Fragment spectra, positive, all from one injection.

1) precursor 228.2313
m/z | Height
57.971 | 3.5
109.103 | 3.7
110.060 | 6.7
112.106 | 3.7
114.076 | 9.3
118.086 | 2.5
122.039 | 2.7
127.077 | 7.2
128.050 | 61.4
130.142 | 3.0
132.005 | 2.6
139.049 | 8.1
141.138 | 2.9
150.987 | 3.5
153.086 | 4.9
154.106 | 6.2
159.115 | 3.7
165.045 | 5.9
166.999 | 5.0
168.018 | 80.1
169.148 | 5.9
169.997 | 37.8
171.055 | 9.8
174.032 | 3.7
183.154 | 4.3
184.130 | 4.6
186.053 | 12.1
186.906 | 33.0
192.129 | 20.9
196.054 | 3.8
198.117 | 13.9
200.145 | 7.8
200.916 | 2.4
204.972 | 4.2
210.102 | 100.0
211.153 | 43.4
Tentative composition C14H30NO+. A better scan would help confirm this. Much of the strong signal is not assigned to this ion. RT = 82.8 min

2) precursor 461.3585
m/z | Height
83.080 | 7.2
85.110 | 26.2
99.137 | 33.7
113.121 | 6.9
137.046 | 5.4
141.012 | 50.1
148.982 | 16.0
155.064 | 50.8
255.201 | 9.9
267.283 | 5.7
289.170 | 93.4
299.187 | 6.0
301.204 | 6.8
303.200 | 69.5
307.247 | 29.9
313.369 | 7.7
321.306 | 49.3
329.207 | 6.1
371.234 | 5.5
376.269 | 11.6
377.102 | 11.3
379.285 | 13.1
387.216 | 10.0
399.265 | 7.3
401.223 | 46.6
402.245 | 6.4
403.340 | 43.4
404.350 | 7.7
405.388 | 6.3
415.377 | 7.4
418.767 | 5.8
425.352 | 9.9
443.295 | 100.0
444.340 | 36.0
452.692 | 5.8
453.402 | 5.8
Tentative composition C29H49O4+. A better scan would help confirm this. Much of the strong signal is not assigned to this ion. RT = 83.1 min

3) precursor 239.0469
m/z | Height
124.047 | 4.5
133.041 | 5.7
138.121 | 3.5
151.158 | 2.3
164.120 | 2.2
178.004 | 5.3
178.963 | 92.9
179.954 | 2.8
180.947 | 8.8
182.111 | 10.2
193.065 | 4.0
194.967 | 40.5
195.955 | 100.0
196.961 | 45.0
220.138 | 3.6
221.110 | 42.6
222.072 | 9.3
Likely inorganic or metal-containing ion. A better scan would help confirm this. RT = 83.5 min

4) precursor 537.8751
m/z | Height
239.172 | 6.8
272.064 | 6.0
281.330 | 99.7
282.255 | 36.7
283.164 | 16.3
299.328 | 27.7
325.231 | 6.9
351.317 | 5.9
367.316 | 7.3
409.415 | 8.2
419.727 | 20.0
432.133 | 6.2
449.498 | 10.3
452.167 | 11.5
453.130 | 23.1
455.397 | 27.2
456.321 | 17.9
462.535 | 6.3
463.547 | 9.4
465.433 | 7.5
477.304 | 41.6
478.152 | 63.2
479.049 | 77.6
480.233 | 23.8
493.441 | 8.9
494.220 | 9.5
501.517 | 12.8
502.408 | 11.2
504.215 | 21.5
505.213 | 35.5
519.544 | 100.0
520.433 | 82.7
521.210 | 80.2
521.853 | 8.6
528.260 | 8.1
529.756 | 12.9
Likely inorganic or metal-containing ion. A better scan would help confirm this. RT = 82.8 min

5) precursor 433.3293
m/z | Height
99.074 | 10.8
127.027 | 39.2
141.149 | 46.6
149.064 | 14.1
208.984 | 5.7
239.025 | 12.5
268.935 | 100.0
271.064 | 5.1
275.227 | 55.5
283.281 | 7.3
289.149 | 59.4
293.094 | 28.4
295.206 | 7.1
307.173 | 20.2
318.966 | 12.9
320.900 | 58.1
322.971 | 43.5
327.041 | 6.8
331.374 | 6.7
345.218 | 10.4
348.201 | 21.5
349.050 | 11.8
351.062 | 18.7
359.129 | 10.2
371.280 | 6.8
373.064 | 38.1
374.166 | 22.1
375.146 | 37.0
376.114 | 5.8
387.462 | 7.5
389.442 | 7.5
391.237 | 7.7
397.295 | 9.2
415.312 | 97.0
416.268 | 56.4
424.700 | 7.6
Ion formula C27H45O4+; adduct and structure open. A better scan would help confirm this. Much of the strong signal is not assigned to this ion. RT = 83.4 min

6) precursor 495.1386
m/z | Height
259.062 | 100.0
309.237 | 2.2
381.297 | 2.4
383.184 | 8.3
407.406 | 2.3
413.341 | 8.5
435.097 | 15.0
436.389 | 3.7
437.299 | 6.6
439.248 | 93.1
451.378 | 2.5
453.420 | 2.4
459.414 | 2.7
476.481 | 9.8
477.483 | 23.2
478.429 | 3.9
Tentative composition C23H25ClN4NaO5+. Another ion of the same compound would help confirm this. RT = 83.4 min

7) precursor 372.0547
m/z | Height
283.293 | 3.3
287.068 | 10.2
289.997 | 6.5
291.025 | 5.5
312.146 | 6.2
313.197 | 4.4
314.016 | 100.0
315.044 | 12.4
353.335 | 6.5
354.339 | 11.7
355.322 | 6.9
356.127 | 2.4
Likely inorganic or metal-containing ion. A better scan would help confirm this. RT = 83.7 min

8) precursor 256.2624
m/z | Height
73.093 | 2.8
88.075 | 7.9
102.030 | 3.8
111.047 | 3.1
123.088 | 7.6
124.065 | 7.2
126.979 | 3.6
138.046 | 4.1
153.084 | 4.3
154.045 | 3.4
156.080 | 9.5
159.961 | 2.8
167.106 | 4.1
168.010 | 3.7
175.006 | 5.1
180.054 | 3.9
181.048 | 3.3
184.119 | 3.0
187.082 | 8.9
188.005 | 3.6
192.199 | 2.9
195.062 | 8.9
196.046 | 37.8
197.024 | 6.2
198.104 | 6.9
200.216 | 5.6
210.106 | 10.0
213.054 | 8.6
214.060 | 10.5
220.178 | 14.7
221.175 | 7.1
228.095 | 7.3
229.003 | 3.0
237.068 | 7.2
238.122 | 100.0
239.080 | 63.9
Tentative composition C16H34NO+. A better scan would help confirm this. Much of the strong signal is not assigned to this ion. RT = 83.7 min

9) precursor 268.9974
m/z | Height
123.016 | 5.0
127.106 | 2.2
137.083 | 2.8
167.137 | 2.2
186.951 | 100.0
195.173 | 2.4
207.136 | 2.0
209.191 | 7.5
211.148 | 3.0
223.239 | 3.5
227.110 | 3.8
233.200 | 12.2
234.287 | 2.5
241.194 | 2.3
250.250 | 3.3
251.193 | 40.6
Probably not a sample metabolite as such: salt cluster ion, C6H9O6Na4+. A better scan would help confirm this. RT = 83.6 min

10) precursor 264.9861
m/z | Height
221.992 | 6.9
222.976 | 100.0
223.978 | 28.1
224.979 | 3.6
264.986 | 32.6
Neutral losses: C2H2O to 222.976. Ranked ion formulas (unconfirmed): C4H11O9P2+ (39% of fragment height). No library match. RT = 83.3 min

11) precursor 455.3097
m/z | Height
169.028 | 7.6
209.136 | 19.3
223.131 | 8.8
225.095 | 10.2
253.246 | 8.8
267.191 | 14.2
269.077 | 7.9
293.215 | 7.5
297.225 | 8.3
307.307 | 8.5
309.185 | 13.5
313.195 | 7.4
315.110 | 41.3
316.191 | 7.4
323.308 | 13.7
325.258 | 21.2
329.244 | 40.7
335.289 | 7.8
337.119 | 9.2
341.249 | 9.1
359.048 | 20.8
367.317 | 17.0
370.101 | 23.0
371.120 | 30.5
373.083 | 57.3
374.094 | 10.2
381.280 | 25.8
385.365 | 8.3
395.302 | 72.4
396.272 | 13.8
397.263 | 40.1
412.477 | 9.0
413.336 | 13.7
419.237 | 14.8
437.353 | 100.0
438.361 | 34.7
Tentative composition C27H44NaO4+. A better scan would help confirm this. RT = 83.7 min

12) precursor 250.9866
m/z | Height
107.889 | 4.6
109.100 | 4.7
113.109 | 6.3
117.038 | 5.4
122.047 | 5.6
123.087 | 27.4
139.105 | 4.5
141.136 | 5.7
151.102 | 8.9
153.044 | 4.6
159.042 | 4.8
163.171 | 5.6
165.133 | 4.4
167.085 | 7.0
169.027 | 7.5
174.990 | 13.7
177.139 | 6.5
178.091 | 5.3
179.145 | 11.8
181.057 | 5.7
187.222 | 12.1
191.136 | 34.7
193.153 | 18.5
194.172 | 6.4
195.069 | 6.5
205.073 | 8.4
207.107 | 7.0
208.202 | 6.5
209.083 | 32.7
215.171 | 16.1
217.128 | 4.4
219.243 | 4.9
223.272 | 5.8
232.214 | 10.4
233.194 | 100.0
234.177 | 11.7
Likely inorganic or metal-containing ion. A better scan would help confirm this. RT = 83.2 min

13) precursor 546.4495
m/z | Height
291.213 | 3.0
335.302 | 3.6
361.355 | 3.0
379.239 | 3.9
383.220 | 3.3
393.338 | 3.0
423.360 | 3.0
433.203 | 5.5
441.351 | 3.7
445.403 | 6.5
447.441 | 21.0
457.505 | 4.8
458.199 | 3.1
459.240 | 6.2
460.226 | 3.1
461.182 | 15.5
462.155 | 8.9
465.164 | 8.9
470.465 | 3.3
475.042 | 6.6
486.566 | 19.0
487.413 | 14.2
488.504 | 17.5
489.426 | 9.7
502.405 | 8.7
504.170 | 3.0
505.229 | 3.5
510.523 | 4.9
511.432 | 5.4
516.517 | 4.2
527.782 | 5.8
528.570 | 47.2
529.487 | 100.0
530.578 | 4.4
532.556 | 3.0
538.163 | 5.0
Tentative composition C34H60NO4+. A better scan would help confirm this. RT = 83.4 min

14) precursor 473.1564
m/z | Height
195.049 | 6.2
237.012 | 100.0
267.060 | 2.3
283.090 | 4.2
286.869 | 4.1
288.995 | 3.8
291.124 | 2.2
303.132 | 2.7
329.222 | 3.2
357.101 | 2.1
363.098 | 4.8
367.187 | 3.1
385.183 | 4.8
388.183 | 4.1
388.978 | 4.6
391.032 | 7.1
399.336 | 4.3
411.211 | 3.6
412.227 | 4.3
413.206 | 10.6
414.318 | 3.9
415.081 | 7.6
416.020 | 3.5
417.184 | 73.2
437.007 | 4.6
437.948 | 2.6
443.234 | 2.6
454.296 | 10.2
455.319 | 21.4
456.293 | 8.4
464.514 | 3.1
Tentative composition C23H26ClN4O5+. A better scan would help confirm this. RT = 83.5 min

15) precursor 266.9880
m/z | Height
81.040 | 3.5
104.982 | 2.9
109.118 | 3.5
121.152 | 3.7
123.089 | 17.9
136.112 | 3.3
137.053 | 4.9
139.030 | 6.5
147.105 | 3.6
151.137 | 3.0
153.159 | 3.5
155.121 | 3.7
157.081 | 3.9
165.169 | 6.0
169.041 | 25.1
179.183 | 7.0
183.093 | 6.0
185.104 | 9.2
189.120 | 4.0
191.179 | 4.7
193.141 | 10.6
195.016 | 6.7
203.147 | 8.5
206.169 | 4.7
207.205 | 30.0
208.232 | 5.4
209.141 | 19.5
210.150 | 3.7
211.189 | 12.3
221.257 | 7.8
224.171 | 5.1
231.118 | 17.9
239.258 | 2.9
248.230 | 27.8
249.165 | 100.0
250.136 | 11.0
Likely inorganic or metal-containing ion. A better scan would help confirm this. RT = 83.0 min

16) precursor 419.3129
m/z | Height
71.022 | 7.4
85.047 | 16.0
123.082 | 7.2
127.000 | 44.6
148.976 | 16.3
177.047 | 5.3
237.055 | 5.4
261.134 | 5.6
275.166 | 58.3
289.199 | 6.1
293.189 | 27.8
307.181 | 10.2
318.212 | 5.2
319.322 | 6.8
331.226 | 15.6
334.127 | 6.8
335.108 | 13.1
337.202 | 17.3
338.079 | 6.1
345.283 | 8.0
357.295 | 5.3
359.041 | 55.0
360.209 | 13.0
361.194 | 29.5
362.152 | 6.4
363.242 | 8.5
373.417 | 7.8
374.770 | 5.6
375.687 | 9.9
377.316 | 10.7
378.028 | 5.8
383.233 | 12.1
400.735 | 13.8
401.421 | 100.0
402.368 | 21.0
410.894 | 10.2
Ion formula C26H43O4+; adduct and structure open. A better scan would help confirm this. Much of the strong signal is not assigned to this ion. RT = 83.6 min

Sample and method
Species: Homo sapiens
MS platform: LTQ Orbitrap Velos
Run details: treatment: MERS-CoV delta16 mutant infection; material: Calu-3 2B4 cells; method: lipidomics, positive mode; time: 3 hours
Title: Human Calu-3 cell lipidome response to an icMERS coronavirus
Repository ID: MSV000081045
